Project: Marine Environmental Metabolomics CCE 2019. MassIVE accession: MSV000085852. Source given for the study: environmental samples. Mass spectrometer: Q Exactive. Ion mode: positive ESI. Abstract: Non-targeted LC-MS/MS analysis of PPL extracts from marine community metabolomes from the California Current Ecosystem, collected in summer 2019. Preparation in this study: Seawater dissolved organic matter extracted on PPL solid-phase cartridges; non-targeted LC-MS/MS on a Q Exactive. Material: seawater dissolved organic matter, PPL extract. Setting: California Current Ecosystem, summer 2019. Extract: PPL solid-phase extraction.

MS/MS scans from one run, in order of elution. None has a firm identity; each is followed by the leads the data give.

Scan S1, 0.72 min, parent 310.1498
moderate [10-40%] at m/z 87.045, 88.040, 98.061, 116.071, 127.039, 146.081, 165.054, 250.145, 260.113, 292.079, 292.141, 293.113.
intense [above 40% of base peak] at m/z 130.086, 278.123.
Ion C12H24NO8+, likely [M+H]+ of C12H23NO8; structure open. (p = 0.93).
Fragment ions: 292.141 = C12H22NO7+ (loss of H2O) | 260.113 = C11H18NO6+ (loss of CH6O2) | 165.054 = C9H9O3+ | 146.081 = C6H12NO3+ | 130.086 = C6H12NO2+ | 127.039 = C6H7O3+ | 116.071 = C5H10NO2+ | 98.061 = C5H8NO+ | 88.040 = C3H6NO2+ | 87.045 = C4H7O2+

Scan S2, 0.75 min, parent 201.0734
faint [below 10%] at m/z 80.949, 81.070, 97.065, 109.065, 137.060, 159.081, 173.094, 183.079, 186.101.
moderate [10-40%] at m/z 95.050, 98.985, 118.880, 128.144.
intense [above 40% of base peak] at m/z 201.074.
Tentative composition C7H14NaO5+. This scan alone may not settle the call.

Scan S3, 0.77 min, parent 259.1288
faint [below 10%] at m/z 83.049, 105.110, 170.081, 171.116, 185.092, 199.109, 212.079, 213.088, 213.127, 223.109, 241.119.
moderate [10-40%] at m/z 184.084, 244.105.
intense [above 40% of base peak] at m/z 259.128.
Candidate ion formulas, none certain: C11H19N2O5+ (score 0.92, explains 60%). The first would be C11H18N2O5 as [M+H]+. If C11H19N2O5+: peaks explained: 241.119 C11H17N2O4+, 223.109 C11H15N2O3+, 213.088 C9H13N2O4+, 199.109 C9H15N2O3+, 185.092 C8H13N2O3+, 170.081 C8H12NO3+, 83.049 C5H7O+. Neutral losses: H2O to 241.119, 2 H2O to 223.109, C2H6O to 213.088.
